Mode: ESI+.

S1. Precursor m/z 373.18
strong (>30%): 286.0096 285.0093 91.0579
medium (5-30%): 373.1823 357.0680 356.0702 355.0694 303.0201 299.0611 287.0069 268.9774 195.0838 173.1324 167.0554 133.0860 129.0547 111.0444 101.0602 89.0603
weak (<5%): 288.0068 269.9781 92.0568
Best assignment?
By mass alone: 111.0444 C6H7O2+, 101.0602 C5H9O2+, 89.0603 C4H9O2+. Elutes at 30.7 min.

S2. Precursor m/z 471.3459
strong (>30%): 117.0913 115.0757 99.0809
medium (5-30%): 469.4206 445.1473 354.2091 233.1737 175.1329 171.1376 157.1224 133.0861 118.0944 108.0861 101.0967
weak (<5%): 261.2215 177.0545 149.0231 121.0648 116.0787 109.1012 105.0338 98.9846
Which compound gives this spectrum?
By mass alone: 117.0913 C6H13O2+, 115.0757 C6H11O2+, 101.0967 C6H13O+, 99.0809 C6H11O+. Elutes at 30.8 min.

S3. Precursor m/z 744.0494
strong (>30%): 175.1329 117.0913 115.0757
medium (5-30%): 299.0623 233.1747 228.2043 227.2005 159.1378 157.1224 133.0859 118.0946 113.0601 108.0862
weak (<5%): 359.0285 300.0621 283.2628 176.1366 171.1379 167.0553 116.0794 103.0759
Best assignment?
By mass alone: 117.0913 C6H13O2+, 115.0757 C6H11O2+, 113.0601 C6H9O2+. Elutes at 30.6 min.

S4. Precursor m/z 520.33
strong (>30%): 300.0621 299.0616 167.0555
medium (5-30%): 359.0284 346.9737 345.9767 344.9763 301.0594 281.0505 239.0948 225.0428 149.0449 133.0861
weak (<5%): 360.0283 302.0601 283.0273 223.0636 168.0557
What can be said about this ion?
Likely siloxane background ion. Elutes at 30.6 min.

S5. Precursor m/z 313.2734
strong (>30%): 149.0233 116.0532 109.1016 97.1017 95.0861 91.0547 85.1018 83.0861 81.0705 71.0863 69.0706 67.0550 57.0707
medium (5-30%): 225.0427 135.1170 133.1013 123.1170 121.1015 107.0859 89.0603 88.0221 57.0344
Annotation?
By mass alone: 123.1170 C9H15+, 109.1016 C8H13+, 107.0859 C8H11+, 97.1017 C7H13+, 95.0861 C7H11+, 91.0547 C7H7+, 89.0603 C4H9O2+, 85.1018 C6H13+, 83.0861 C6H11+, 81.0705 C6H9+, 71.0863 C5H11+, 69.0706 C5H9+, 67.0550 C5H7+. Elutes at 30.7 min.

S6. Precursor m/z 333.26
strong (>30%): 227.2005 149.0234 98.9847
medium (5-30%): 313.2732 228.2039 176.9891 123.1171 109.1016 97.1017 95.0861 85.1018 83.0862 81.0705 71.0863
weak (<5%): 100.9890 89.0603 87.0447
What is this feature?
By mass alone: 123.1171 C9H15+, 109.1016 C8H13+, 97.1017 C7H13+, 95.0861 C7H11+, 85.1018 C6H13+, 83.0862 C6H11+, 81.0705 C6H9+, 71.0863 C5H11+. Elutes at 30.7 min.

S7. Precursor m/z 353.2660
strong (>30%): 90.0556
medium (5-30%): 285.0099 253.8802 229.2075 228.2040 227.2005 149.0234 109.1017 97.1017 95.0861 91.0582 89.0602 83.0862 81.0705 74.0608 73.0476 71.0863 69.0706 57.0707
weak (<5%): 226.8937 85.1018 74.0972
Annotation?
By mass alone: 109.1017 C8H13+, 97.1017 C7H13+, 95.0861 C7H11+, 90.0556 C3H8NO2+, 89.0602 C4H9O2+, 83.0862 C6H11+, 81.0705 C6H9+, 74.0608 C3H8NO+, 71.0863 C5H11+, 69.0706 C5H9+, 57.0707 C4H9+. Elutes at 30.8 min.

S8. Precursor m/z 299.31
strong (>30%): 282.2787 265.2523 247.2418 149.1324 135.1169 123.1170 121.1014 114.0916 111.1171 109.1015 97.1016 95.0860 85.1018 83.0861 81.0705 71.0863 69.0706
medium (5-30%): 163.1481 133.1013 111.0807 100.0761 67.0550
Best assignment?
By mass alone: 97.1016 C7H13+, 95.0860 C7H11+, 85.1018 C6H13+, 83.0861 C6H11+, 81.0705 C6H9+, 71.0863 C5H11+, 69.0706 C5H9+, 67.0550 C5H7+. Elutes at 30.8 min.

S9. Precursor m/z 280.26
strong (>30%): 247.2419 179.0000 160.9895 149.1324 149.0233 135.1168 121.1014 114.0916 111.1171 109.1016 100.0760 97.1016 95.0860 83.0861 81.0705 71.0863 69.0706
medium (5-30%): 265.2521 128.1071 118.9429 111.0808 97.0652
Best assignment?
By mass alone: 71.0863 C5H11+, 69.0706 C5H9+. Elutes at 30.7 min.

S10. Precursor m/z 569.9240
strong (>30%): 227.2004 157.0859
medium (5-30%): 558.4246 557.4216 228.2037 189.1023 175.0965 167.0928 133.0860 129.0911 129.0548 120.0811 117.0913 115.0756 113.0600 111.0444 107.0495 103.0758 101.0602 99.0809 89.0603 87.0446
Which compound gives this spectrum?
By mass alone: 120.0811 C8H10N+, 117.0913 C6H13O2+, 115.0756 C6H11O2+, 113.0600 C6H9O2+, 111.0444 C6H7O2+, 107.0495 C7H7O+, 103.0758 C5H11O2+, 101.0602 C5H9O2+, 99.0809 C6H11O+, 89.0603 C4H9O2+, 87.0446 C4H7O2+. Elutes at 30.7 min.

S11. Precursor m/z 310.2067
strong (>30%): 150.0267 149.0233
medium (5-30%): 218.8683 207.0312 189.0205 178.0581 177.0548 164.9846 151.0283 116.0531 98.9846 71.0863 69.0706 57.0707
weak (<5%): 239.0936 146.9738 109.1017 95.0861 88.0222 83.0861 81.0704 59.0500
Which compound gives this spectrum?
By mass alone: 71.0863 C5H11+, 69.0706 C5H9+. Elutes at 30.7 min.

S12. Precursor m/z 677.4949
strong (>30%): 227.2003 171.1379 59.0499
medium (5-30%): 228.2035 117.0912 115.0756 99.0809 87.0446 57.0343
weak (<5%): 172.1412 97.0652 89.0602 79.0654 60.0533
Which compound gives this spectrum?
By mass alone: 117.0912 C6H13O2+, 115.0756 C6H11O2+, 99.0809 C6H11O+, 87.0446 C4H7O2+, 59.0499 C3H7O+, 57.0343 C3H5O+. Elutes at 30.7 min.

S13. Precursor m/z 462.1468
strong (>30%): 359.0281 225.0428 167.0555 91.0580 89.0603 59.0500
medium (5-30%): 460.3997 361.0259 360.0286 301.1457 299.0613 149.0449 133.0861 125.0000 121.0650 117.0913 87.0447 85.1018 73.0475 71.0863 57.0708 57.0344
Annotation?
By mass alone: 121.0650 C8H9O+, 117.0913 C6H13O2+, 89.0603 C4H9O2+, 87.0447 C4H7O2+, 85.1018 C6H13+, 71.0863 C5H11+, 59.0500 C3H7O+. Elutes at 30.7 min.

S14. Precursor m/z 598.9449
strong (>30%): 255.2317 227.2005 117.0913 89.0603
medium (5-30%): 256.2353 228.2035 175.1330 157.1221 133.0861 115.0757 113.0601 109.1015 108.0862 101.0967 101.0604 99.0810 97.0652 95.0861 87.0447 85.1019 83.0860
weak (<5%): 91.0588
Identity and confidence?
By mass alone: 117.0913 C6H13O2+, 115.0757 C6H11O2+, 113.0601 C6H9O2+, 109.1015 C8H13+, 101.0967 C6H13O+, 101.0604 C5H9O2+, 99.0810 C6H11O+, 97.0652 C6H9O+, 95.0861 C7H11+, 89.0603 C4H9O2+, 87.0447 C4H7O2+, 85.1019 C6H13+, 83.0860 C6H11+. Elutes at 30.7 min.

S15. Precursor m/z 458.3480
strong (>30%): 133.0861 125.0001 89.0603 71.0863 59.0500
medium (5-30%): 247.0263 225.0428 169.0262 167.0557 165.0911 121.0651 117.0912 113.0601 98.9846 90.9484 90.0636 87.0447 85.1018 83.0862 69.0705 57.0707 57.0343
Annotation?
By mass alone: 121.0651 C8H9O+, 117.0912 C6H13O2+, 113.0601 C6H9O2+, 89.0603 C4H9O2+, 87.0447 C4H7O2+, 85.1018 C6H13+, 83.0862 C6H11+, 71.0863 C5H11+, 69.0705 C5H9+, 59.0500 C3H7O+. Elutes at 30.7 min.

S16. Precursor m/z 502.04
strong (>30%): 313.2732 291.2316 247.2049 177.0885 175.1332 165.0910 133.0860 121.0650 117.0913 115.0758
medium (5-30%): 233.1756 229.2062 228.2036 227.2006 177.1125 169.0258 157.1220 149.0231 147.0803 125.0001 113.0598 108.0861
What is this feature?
By mass alone: 169.0258 C6H5N2O4+, 121.0650 C8H9O+, 117.0913 C6H13O2+, 115.0758 C6H11O2+. Elutes at 30.6 min.

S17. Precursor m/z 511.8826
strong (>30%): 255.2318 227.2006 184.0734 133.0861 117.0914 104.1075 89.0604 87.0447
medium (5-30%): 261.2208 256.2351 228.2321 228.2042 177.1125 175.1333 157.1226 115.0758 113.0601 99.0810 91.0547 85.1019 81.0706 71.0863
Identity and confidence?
By mass alone: 157.1226 C9H17O2+, 117.0914 C6H13O2+, 115.0758 C6H11O2+, 113.0601 C6H9O2+, 104.1075 C5H14NO+, 99.0810 C6H11O+, 91.0547 C7H7+, 89.0604 C4H9O2+, 87.0447 C4H7O2+, 85.1019 C6H13+, 81.0706 C6H9+, 71.0863 C5H11+. Elutes at 30.6 min.

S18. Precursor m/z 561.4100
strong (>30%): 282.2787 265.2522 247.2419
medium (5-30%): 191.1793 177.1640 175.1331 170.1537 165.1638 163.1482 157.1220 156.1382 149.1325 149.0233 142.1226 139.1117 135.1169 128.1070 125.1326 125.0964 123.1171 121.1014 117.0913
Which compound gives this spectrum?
By mass alone: 125.1326 C9H17+, 125.0964 C8H13O+, 123.1171 C9H15+, 121.1014 C9H13+, 117.0913 C6H13O2+. Elutes at 30.7 min.

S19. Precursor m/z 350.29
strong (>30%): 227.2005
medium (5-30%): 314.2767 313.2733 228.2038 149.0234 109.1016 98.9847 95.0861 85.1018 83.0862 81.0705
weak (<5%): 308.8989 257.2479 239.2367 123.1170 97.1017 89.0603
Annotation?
By mass alone: 109.1016 C8H13+, 95.0861 C7H11+, 85.1018 C6H13+, 83.0862 C6H11+, 81.0705 C6H9+. Elutes at 30.8 min.

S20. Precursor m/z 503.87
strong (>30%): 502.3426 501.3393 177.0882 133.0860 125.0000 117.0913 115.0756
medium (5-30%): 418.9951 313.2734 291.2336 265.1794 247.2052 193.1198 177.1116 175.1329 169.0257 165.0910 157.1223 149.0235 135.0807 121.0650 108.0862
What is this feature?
By mass alone: 169.0257 C6H5N2O4+, 135.0807 C9H11O+, 121.0650 C8H9O+, 117.0913 C6H13O2+, 115.0756 C6H11O2+. Elutes at 30.7 min.

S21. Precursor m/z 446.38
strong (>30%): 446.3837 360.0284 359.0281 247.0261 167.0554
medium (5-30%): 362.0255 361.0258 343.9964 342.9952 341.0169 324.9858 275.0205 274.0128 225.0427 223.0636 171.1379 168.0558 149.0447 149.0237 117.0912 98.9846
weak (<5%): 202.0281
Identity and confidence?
Likely siloxane background ion. Elutes at 30.7 min.

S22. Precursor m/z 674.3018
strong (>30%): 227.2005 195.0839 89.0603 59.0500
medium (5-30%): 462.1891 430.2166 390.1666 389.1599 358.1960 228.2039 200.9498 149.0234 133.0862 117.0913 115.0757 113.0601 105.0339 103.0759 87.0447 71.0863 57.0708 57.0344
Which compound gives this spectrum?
By mass alone: 117.0913 C6H13O2+, 115.0757 C6H11O2+, 113.0601 C6H9O2+, 103.0759 C5H11O2+, 89.0603 C4H9O2+, 87.0447 C4H7O2+, 71.0863 C5H11+, 59.0500 C3H7O+. Elutes at 30.6 min.

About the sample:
Sample origin: Theonella swinhoei
Instrument: Q Exactive
This injection: material: whole sponge; strain: yellow chemotype
Project: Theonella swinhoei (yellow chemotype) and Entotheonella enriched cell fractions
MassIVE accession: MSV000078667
